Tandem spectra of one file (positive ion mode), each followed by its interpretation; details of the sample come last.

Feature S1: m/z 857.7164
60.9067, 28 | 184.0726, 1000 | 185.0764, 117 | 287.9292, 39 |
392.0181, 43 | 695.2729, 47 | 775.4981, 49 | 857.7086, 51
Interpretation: Likely the lipid PC O-42:2 (C50H98NO7P, [M+H]+). What was isolated is the M+1 isotope of that ion. Estimated probability 0.75.

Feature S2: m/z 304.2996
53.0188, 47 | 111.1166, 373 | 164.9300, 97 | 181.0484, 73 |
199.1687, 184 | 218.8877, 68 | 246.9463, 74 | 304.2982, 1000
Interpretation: Tentative composition C21H38N+. This scan alone may not settle the call.

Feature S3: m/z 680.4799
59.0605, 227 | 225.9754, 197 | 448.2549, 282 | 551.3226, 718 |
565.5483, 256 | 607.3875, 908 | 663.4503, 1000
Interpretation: [M+NH4]+ of C42H63O4P, probably Tris(2,4-di-tert-butylphenyl)phosphate, CC(C)(C)c1ccc(OP(=O)(Oc2ccc(C(C)(C)C)cc2C(C)(C)C)Oc2ccc(C(C)(C)C)cc2C(C)(C)C)c(C(C)(C)C)c1. This scan alone may not settle the call. Estimated probability 0.75.
Ranked candidates for C42H63O4P [M+NH4]+: Tris(2,4-di-tert-butylphenyl)phosphate, CC(C)(C)c1ccc(OP(=O)(Oc2ccc(C(C)(C)C)cc2C(C)(C)C)Oc2ccc(C(C)(C)C)cc2C(C)(C)C)c(C(C)(C)C)c1, p=0.75; other, p=0.25
Peak formulas, by exact mass: 607.3875: C38H56O4P+; 663.4503: C42H64O4P+

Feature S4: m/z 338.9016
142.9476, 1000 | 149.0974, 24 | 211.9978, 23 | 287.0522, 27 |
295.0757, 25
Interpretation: Reads as inorganic or metal-containing ion. Estimated probability 0.65.

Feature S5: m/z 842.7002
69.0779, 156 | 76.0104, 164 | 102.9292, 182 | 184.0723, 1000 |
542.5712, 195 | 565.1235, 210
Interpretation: Tentative composition C49H97NO7P+. Estimated probability 0.77.
Peak formulas, by exact mass: 184.0723: C5H15NO4P+

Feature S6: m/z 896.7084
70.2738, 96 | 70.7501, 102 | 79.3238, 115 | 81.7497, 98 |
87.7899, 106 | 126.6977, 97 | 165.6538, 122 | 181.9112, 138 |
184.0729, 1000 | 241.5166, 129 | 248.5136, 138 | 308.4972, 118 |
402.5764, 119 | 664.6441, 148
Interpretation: Ion C52H99NO8P+, likely [M+H]+ of C52H98NO8P; structure open.

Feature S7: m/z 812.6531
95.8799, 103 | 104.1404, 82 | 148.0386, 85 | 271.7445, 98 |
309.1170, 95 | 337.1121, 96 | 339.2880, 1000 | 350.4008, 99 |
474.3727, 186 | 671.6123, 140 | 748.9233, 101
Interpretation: Tentatively the lipid PE O-42:3 (C47H90NO7P, [M+H]+). Estimated probability 0.58.
Peak formulas, by exact mass: 148.0386: C8H6NO2+; 339.2880: C21H39O3+

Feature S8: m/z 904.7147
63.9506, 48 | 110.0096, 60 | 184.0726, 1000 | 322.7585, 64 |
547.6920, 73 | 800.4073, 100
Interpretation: Likely the lipid PC O-46:6 (C54H98NO7P, [M+H]+). Estimated probability 0.80.
Peak formulas, by exact mass: 184.0726: C5H15NO4P+

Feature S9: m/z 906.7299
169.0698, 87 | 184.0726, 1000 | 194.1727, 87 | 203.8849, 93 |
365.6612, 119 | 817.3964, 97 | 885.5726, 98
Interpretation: Ion C54H101NO7P+, likely [M+H]+ of C54H100NO7P; structure open. Estimated probability 0.80.
Peak formulas, by exact mass: 184.0726: C5H15NO4P+

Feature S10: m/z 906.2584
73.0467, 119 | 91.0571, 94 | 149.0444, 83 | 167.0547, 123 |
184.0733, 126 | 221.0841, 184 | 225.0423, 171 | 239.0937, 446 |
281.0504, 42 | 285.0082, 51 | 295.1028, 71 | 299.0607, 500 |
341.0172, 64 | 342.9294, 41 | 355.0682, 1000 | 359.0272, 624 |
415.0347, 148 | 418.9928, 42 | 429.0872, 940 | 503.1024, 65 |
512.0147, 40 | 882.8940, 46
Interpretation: Reads as siloxane background ion. Estimated probability 0.95.

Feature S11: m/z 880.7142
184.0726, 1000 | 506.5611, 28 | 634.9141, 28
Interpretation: Likely the lipid PC O-44:4 (C52H98NO7P, [M+H]+). Estimated probability 0.85.
Peak formulas, by exact mass: 184.0726: C5H15NO4P+

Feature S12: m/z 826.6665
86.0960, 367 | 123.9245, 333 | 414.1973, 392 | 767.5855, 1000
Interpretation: Tentative composition C46H94NNaO7P+. Another ion of the same compound would help confirm this.

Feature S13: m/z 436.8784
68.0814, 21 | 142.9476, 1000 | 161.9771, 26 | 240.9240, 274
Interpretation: Reads as inorganic or metal-containing ion. Estimated probability 0.65.

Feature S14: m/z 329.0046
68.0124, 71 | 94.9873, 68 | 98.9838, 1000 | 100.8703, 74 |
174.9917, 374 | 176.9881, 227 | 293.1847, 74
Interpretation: Tentative composition C9H19Cl3O4P+. What was isolated is the M+2 isotope of that ion. Estimated probability 0.82.

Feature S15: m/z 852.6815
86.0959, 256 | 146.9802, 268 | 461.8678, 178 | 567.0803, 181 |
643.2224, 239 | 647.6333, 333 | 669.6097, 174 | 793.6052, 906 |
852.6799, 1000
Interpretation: Ion C48H96NNaO7P+, likely [M+Na]+ of C48H96NO7P; structure open. Estimated probability 0.73.
Peak formulas, by exact mass: 86.0959: C5H12N+; 647.6333: C43H83O3+; 793.6052: C45H87NaO7P+; 852.6799: C48H96NNaO7P+ precursor

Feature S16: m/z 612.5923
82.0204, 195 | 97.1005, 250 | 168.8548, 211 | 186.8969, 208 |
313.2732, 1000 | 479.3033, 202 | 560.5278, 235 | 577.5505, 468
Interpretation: Ion C38H78NO4+, likely [M+NH4]+ of C38H74O4; structure open.

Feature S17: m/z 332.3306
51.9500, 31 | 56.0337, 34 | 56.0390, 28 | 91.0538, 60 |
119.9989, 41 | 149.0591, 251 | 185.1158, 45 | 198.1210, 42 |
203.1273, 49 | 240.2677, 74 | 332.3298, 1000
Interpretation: The ion is C23H42N+.

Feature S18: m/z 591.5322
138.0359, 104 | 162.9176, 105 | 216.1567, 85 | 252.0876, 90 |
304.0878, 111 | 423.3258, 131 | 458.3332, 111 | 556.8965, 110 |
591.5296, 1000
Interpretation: The ion is C36H72NaO4+. Another ion of the same compound would help confirm this.

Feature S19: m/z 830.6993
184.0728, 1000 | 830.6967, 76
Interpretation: Likely the lipid PC O-40:1 (C48H96NO7P, [M+H]+). This scan alone may not settle the call. Estimated probability 0.87.
Peak formulas, by exact mass: 184.0728: C5H15NO4P+; 830.6967: C48H97NO7P+ precursor

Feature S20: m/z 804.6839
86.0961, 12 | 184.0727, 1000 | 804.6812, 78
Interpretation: Ion C46H95NO7P+, likely [M+H]+ of C46H94NO7P; structure open. Estimated probability 0.89.
Peak formulas, by exact mass: 184.0727: C5H15NO4P+; 804.6812: C46H95NO7P+ precursor

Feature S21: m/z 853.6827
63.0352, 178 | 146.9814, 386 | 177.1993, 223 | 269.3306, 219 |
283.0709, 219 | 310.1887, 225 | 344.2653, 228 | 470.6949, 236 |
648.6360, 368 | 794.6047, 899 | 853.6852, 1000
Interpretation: Tentative composition C48H96NNaO7P+. What was isolated is the M+1 isotope of that ion.

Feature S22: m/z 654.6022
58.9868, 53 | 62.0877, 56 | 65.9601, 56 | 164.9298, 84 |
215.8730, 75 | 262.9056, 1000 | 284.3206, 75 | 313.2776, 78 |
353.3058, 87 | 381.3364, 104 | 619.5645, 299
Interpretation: Tentative composition C40H80NO5+. Some main peaks are unassigned, so the spectrum may be mixed.

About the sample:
Species: Homo sapiens
Mass spectrometer: Thermo Q Exactive Orbitrap
Study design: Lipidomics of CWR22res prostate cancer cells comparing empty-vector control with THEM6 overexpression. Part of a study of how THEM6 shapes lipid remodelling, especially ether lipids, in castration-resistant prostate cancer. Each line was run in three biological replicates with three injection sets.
Extract: butanol-methanol 1:1
Strain: CWR22res
Genotype: THEM6 overexpression
Material: prostate cancer cells
Sample: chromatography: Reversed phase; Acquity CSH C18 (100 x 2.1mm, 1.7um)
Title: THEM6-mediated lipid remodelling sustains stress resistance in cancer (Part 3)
